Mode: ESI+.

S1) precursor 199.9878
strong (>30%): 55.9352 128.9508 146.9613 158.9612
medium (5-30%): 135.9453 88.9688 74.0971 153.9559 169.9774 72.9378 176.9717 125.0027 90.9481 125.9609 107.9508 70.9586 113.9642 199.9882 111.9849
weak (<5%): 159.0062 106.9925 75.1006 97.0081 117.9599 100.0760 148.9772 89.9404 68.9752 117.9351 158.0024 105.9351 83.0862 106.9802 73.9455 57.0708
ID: Likely inorganic or metal-containing ion. Observed at 545 s.

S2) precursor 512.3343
strong (>30%): 104.1074 [C5H14NO+] 512.3344 [precursor] 86.0970 [C5H12N+] 184.0733 [C5H15NO4P+] 60.0816 [C3H10N+]
medium (5-30%): 125.0000 [C2H6O4P+] 71.0737
weak (<5%): 98.9846 56.0502 57.0342
ID: Tentatively the lipid LPC 16:0;O (C24H50NO8P, [M+H]+). Observed at 556 s.

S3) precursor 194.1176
strong (>30%): 194.1174 [precursor] 135.0440 [C8H7O2+ (C3H9N lost)] 58.0659 [C3H8N+ (C8H8O2 lost)]
medium (5-30%): 141.9701 170.9730 109.9589 111.9689 107.0495 [C7H7O+ (C4H9NO lost)] 108.9617 142.9780
weak (<5%): 112.9750 150.1358 82.9339
ID: Best ion formula, uncertain: C11H16NO2+. This spectrum alone may not be enough to confirm it. Observed at 541 s.
Ranked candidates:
- 4-[2-(methylamino)propyl]benzoic acid, CNC(C)Cc1ccc(C(=O)O)cc1 as [M+H]+ 0.04
- 3,4-Methylenedioxy-N-methylamphetamine (MDMA), CNC(C)Cc1ccc2c(c1)OCO2 as [M+H]+ 0.04
- (4-carboxyphenyl)methyl-trimethylazanium, C[N+](C)(C)Cc1ccc(C(=O)O)cc1 as [M]+ 0.04
- not listed 0.88

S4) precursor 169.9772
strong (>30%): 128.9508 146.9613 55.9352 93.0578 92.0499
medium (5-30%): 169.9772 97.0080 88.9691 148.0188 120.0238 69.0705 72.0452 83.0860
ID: Likely inorganic or metal-containing ion. Observed at 556 s.

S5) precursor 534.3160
strong (>30%): 534.3157 [precursor] 104.1074 [C5H14NO+] 86.0969 [C5H12N+]
medium (5-30%): 475.2429 [C21H41NaO8P+ (C3H9N lost)] 146.9816 [C2H5NaO4P+] 60.0815 [C3H10N+] 57.0345 [C3H5O+] 258.7658 445.3564 217.1591 [C15H21O+]
weak (<5%): 82.0732
ID: Tentatively the lipid LPC 16:0;O (C24H50NO8P, [M+Na]+). Observed at 558 s.

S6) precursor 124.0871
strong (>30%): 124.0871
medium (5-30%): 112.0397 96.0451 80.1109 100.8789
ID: Best ion formula, uncertain: C6H10N3+. Observed at 543 s.

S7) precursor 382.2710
strong (>30%): 382.2714 [precursor] 284.2944 [C18H38NO+ (H3PO4 lost)] 266.2835
medium (5-30%): 55.0551 [C4H7+] 70.0657 [C4H8N+] 81.0705 [C6H9+] 69.0706 [C5H9+] 67.0549 [C5H7+] 95.0860 [C7H11+] 57.0707 [C4H9+] 83.0861 [C6H11+] 56.0503 [C3H6N+] 60.0452 [C2H6NO+] 97.1016 [C7H13+] 109.1013 [C8H13+]
weak (<5%): 151.1748 267.9943 98.0455
ID: Likely the lipid SPBP 18:0;O2 (C18H40NO5P, [M+H]+). Observed at 550 s.

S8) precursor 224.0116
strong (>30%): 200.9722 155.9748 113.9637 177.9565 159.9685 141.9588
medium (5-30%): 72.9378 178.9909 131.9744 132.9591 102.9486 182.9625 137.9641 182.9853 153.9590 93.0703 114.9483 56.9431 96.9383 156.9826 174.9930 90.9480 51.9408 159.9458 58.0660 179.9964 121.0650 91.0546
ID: Likely inorganic or metal-containing ion. Observed at 539 s.

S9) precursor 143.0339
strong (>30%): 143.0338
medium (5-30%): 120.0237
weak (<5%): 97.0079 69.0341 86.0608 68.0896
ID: Mass differences fit C2H2O3 to 69.0341. Observed at 558 s.

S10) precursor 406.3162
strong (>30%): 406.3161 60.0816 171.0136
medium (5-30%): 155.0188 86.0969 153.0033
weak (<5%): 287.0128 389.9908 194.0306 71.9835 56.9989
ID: Not annotated. Observed at 562 s.

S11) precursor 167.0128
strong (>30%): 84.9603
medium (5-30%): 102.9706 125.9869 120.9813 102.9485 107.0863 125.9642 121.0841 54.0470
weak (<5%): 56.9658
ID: Likely inorganic or metal-containing ion. Observed at 553 s.

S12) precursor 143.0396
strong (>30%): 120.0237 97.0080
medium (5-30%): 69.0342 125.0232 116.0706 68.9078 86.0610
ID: Unknown. Observed at 548 s.

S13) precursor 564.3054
strong (>30%): 564.3058 [precursor] 146.9818 [C2H5NaO4P+] 86.0970 [C5H12N+]
medium (5-30%): 67.0550 [C5H7+] 91.0547 [C7H7+] 79.0549 [C6H7+] 93.0704 [C7H9+] 71.0736 81.0705 [C6H9+] 95.0861 [C7H11+] 55.0551 [C4H7+] 119.0858 [C9H11+] 57.0343 [C3H5O+] 105.0703 [C8H9+] 131.0857 [C10H11+] 117.0700 [C9H9+]
weak (<5%): 69.0706 [C5H9+] 133.1011 [C10H13+] 107.0856 [C8H11+] 359.2574 [C21H36NaO3+] 97.0651 [C6H9O+] 145.1014 [C11H13+] 505.2310 104.1073 [C5H14NO+] 55.0186 [C3H3O+] 56.0503 [C3H6N+] 121.1016 [C9H13+] 53.0393 [C4H5+] 129.0555 [C6H9O3+] 70.0934 334.7350 109.1017 [C8H13+] 467.7659 129.0692 201.1623 444.1306
ID: Tentatively the lipid LPC 20:5 (C28H48NO7P, [M+Na]+). Observed at 544 s.

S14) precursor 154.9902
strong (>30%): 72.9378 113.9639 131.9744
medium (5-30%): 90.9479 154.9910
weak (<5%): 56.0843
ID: Likely inorganic or metal-containing ion. Observed at 560 s.

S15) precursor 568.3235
strong (>30%): 184.0733 [C5H15NO4P+] 104.1074 [C5H14NO+] 86.0970 [C5H12N+] 59.0737 58.0659 [C3H8N+] 568.3243 [precursor]
medium (5-30%): 125.0000 [C2H6O4P+] 60.0815 [C3H10N+] 415.1962 256.0943 [C8H19NO6P+] 331.1017 412.2094 [C17H35NO8P+ (C9H16O2 lost)] 71.0736
weak (<5%): 312.1208 [C11H23NO7P+] 222.0882 299.1122 [C14H19O7+] 411.2002 56.0504 383.2075 84.9110
ID: Tentatively the lipid PC 18:1;O2 (C26H50NO10P, [M+H]+). Observed at 549 s.

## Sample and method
Species: Mus musculus domesticus
Acquired on: Q Exactive
Material: serum
Title: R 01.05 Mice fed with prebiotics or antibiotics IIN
